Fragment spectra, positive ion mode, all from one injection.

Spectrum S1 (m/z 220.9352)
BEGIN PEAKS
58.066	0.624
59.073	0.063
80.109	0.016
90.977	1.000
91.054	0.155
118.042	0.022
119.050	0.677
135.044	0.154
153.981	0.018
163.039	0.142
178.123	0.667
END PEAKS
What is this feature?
Likely inorganic or metal-containing ion. A better scan would help confirm this. Elutes at 4.1 min.

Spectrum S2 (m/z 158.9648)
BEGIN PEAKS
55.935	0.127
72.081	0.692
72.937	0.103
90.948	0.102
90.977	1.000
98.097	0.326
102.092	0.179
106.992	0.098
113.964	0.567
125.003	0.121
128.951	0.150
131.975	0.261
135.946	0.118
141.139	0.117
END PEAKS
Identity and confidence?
Likely inorganic or metal-containing ion. A better scan would help confirm this. Elutes at 4.1 min.

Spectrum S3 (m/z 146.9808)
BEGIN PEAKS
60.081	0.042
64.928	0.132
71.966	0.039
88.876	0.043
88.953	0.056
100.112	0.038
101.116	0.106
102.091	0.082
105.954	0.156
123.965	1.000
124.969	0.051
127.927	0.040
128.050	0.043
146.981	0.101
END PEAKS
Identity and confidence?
Likely inorganic or metal-containing ion. Elutes at 4.1 min.

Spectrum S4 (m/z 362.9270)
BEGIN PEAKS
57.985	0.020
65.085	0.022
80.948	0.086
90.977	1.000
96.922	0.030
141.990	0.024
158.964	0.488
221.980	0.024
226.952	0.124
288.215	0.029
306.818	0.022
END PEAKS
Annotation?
Likely salt cluster ion: C5H5O10Na6+. Elutes at 4.1 min.

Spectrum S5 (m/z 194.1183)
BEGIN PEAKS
58.066	0.163 C3H8N+
89.060	0.051
93.070	0.038 C7H9+
112.007	0.026
125.964	0.023
126.972	0.031
130.017	0.131
131.952	0.041
135.044	0.528 C8H7O2+
135.117	0.133 C10H15+
136.048	0.036
149.962	0.039
172.978	0.074
194.118	1.000 C11H16NO2+ precursor
END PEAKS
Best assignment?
Best ion formula, uncertain: C11H16NO2+. Elutes at 4.2 min.
Ranked candidates: (3-carboxyphenyl)methyl-trimethylazanium, C[N+](C)(C)Cc1cccc(C(=O)O)c1 as [M]+ (0.34); (4-carboxyphenyl)methyl-trimethylazanium, C[N+](C)(C)Cc1ccc(C(=O)O)cc1 as [M]+ (0.12); 1,3-Benzodioxolylbutanamine, CCC(N)Cc1ccc2c(c1)OCO2 as [M+H]+ (0.05); something else (0.49)

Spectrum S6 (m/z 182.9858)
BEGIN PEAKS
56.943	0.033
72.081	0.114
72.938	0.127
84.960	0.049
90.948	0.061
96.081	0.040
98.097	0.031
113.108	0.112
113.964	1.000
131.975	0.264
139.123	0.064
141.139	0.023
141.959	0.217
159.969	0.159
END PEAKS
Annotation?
Likely inorganic or metal-containing ion. Elutes at 4.2 min.

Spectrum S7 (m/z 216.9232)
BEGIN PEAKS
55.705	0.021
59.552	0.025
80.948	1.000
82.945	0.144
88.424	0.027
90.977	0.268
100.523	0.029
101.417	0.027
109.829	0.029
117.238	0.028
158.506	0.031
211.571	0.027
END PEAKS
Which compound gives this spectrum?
Likely salt cluster ion: C2O2ClF3Na3+. Elutes at 4.2 min.

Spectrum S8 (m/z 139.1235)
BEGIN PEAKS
56.965	0.081
70.066	0.069 C4H8N+
72.937	0.036
74.097	0.242 C4H12N+
81.034	0.025
96.081	0.030 C6H10N+
97.076	0.066 C5H9N2+
98.097	0.099 C6H12N+
111.056	0.026
111.092	0.054 C6H11N2+
111.969	0.035
113.964	0.092
116.972	0.064
139.123	1.000 C8H15N2+ precursor
END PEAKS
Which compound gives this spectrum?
Best ion formula, uncertain: C8H15N2+. A better scan would help confirm this. Elutes at 4.2 min.

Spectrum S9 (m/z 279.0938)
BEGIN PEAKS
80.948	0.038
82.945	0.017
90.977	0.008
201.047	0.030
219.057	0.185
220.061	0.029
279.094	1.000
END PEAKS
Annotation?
Best ion formula, uncertain: C18H16OP+. Elutes at 4.2 min.

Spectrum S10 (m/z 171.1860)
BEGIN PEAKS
72.045	0.015
72.081	0.105 C4H10N+
86.097	0.056 C5H12N+
88.953	0.068
89.071	0.022
100.112	1.000 C6H14N+
101.116	0.079
113.108	0.130 C6H13N2+
128.144	0.036
141.139	0.015
142.147	0.426
143.150	0.034
148.028	0.013
171.186	0.101 C10H23N2+ precursor
END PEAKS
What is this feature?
C10H23N2+; most likely C10H22N2 as [M+H]+. No structure assigned. Elutes at 4.2 min.
Ranked candidates for C10H22N2 [M+H]+: N,N,N',N'-tetraethylethene-1,2-diamine, CCN(C=CN(CC)CC)CC (0.17); something else (0.83)

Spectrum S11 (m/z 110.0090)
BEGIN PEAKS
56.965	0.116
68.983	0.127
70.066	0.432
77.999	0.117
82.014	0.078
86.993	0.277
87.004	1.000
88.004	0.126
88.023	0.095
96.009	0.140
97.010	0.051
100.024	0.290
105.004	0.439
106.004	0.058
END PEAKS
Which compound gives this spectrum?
Likely magnesium adduct ion: MgC3H4NO2+. Elutes at 4.2 min.

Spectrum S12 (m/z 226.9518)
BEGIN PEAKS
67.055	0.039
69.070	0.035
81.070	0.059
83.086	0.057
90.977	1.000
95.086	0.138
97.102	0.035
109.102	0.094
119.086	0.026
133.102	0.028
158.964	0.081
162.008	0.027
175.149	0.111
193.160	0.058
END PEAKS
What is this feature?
Likely salt cluster ion: C3HO4F3Na3+. Elutes at 4.2 min.

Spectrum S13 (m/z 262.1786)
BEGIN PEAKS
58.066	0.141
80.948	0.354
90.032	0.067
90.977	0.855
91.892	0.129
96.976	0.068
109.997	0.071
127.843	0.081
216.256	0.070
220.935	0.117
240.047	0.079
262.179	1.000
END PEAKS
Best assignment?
Likely inorganic or metal-containing ion. Elutes at 4.3 min.

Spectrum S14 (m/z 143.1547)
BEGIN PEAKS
72.081	0.331 C4H10N+
79.018	0.126
84.960	0.596
85.076	0.102 C4H9N2+
88.023	0.045
98.097	0.040
100.112	0.833 C6H14N+
101.116	0.070
102.971	0.061
103.956	0.096
114.115	1.000
115.119	0.069
121.966	0.371
143.155	0.159 C8H19N2+ precursor
END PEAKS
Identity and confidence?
C8H19N2+; most likely C8H18N2 as [M+H]+. No structure assigned. Elutes at 4.3 min.

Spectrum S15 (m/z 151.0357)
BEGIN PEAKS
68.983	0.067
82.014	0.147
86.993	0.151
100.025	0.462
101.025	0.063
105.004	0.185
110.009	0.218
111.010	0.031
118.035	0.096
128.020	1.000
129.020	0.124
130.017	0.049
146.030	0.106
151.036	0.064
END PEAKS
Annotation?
Likely magnesium adduct ion: MgC5H7N2O2+. Elutes at 4.4 min.

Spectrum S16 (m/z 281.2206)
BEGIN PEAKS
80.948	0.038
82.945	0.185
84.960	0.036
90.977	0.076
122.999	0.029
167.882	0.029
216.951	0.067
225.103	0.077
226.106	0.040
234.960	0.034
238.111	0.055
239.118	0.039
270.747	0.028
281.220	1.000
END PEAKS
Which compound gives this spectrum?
Ion formula C14H30N2NaO2+; adduct and structure open. Another ion of the same compound would help confirm this. Elutes at 4.4 min.

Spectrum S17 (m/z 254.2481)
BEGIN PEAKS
57.070	0.189 C4H9+
60.045	0.249 C2H6NO+
69.070	0.471 C5H9+
81.070	0.152 C6H9+
83.086	0.537 C6H11+
97.101	0.242 C7H13+
111.117	0.179 C8H15+
121.102	0.215 C9H13+
123.081	0.148 C8H11O+
128.954	0.139
137.097	0.236 C9H13O+
212.238	0.581 C14H30N+
232.928	0.236
254.248	1.000 C16H32NO+ precursor
END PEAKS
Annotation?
C16H32NO+; most likely C16H31NO as [M+H]+. No structure assigned. Elutes at 4.4 min.
Ranked candidates for C16H31NO [M+H]+: N-[(E)-tetradec-2-enyl]acetamide, CCCCCCCCCCCC=CCNC(C)=O (0.22); something else (0.78)

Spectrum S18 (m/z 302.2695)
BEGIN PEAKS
73.029	0.179 C3H5O2+
80.948	0.062
81.971	0.057
85.065	0.057 C5H9O+
88.076	0.149 C4H10NO+
90.977	0.270
230.248	0.096 C14H32NO+
231.048	0.056
256.264	0.158 C16H34NO+
291.113	0.057
302.269	1.000 C17H36NO3+ precursor
END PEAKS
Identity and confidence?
Best ion formula, uncertain: C17H36NO3+. A better scan would help confirm this. Elutes at 4.4 min.

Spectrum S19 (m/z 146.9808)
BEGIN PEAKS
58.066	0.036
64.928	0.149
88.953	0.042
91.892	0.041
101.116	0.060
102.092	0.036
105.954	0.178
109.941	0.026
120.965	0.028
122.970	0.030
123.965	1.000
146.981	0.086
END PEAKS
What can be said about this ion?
Likely inorganic or metal-containing ion. Elutes at 4.5 min.

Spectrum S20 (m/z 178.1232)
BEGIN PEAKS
58.066	0.270 C3H8N+
64.978	0.088
88.022	0.116
90.089	0.054
91.054	0.054 C7H7+
91.892	0.056
92.074	0.047
113.964	0.064
119.050	0.475 C8H7O+
120.053	0.059
121.065	0.063 C8H9O+
131.975	0.068
152.146	0.058
178.123	1.000 C11H16NO+ precursor
END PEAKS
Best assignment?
Ion formula C11H16NO+; adduct and structure open. A better scan would help confirm this. Elutes at 4.5 min.
Ranked candidates for C11H16NO [M]+: (2-formylphenyl)methyl-trimethylazanium, C[N+](C)(C)Cc1ccccc1C=O (0.17); [(E)-2-(4-hydroxyphenyl)ethenyl]-trimethylazanium, C[N+](C)(C)C=Cc1ccc(O)cc1 (0.08); (3-formylphenyl)methyl-trimethylazanium, C[N+](C)(C)Cc1cccc(C=O)c1 (0.04); trimethyl(phenacyl)azanium, C[N+](C)(C)CC(=O)c1ccccc1 (0.04); something else (0.67)

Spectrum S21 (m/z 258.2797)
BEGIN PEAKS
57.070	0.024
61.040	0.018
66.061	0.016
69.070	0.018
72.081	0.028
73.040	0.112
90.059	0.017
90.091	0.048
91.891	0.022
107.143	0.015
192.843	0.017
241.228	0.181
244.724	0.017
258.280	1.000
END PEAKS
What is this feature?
Best ion formula, uncertain: C16H36NO+. A better scan would help confirm this. Elutes at 4.5 min.

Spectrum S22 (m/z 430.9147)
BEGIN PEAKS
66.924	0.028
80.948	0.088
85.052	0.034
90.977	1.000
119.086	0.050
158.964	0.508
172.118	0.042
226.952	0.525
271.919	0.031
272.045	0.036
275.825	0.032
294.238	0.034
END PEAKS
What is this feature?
Likely salt cluster ion: C6H6O12Na7+. Elutes at 4.5 min.

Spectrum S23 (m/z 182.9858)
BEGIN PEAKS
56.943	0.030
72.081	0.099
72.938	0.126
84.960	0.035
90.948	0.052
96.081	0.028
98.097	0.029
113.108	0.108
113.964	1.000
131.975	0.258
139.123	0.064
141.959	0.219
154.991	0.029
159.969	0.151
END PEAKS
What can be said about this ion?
Likely inorganic or metal-containing ion. Elutes at 4.5 min.

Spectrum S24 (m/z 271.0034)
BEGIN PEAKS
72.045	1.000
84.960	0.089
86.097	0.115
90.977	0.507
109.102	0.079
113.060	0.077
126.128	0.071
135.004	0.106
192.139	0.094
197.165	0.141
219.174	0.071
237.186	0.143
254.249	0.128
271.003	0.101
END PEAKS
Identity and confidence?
Best ion formula, uncertain: C10H11N2OS3+. Elutes at 4.5 min.

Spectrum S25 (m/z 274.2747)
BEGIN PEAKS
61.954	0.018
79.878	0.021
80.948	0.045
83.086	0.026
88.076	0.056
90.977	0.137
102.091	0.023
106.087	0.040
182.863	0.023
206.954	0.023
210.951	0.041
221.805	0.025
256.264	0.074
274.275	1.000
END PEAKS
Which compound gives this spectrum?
Ion formula C16H36NO2+; adduct and structure open. Elutes at 4.6 min.

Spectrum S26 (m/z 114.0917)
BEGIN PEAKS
55.055	0.115 C4H7+
58.066	0.126 C3H8N+
67.030	0.054
70.066	0.226 C4H8N+
71.029	0.214
72.081	1.000 C4H10N+
72.937	0.061
74.097	0.148
80.035	0.051
85.076	0.057
86.060	0.055 C4H8NO+
96.081	0.232 C6H10N+
98.097	0.067
114.092	0.357 C6H12NO+ precursor
END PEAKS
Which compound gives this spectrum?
C6H12NO+; most likely C6H11NO as [M+H]+. No structure assigned. Elutes at 4.7 min.
Ranked candidates for C6H11NO [M+H]+: 3-iminohexan-2-one, CCCC(=N)C(C)=O (0.08); 2-Acetylpyrrolidine, CC(=O)C1CCCN1 (0.05); 5-iminohexan-2-one, CC(=N)CCC(C)=O (0.03); something else (0.84)

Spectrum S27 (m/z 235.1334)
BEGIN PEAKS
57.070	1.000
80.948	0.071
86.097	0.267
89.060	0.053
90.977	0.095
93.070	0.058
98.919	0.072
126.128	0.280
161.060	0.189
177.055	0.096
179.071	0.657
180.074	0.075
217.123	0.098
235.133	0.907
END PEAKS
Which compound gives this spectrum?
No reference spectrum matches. No confident formula. Losses from the precursor: C4H8 to 179.071. Low-mass fragments fit 126.128 C8H16N+, 93.070 C7H9+, 89.060 C4H9O2+, 86.097 C5H12N+, 57.070 C4H9+. Possible markers: 86.097 (leucine or isoleucine immonium). Elutes at 4.7 min.

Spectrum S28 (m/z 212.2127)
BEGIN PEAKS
69.070	0.194 C5H9+
70.065	0.237 C4H8N+
72.081	0.427 C4H10N+
82.945	0.484
83.086	0.441 C6H11+
88.076	0.371
88.953	0.271
96.081	0.463 C6H10N+
98.097	0.289 C6H12N+
100.112	0.601 C6H14N+
126.128	0.460 C8H16N+
141.139	0.881 C8H17N2+
167.155	0.501 C10H19N2+
212.213	1.000 C12H26N3+ precursor
END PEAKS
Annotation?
C12H26N3+; most likely C12H25N3 as [M+H]+. No structure assigned. Elutes at 4.7 min.

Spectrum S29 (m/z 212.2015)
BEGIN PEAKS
72.081	0.204 C4H10N+
73.040	0.102
82.945	0.150
88.076	0.101 C4H10NO+
88.953	0.151
95.086	0.088 C7H11+
96.081	0.145 C6H10N+
98.097	0.133 C6H12N+
100.112	0.121 C6H14N+
126.128	0.285 C8H16N+
141.139	0.412
167.155	0.227
169.170	0.120
212.201	1.000 C13H26NO+ precursor
END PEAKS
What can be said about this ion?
C13H26NO+; most likely C13H25NO as [M+H]+. No structure assigned. Elutes at 4.7 min.
Ranked candidates for C13H25NO [M+H]+: N-Ethyl-4-menthane-3-carboxamide, CCNC(=O)C1CC(C)CCC1C(C)C (0.34); N-undec-10-enylacetamide, C=CCCCCCCCCCNC(C)=O (0.04); something else (0.62)

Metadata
Sample origin: Homo sapiens
Acquired on: Q Exactive
Material: serum
Title: U19 T1000 Serum Untargeted Metabolomics
MassIVE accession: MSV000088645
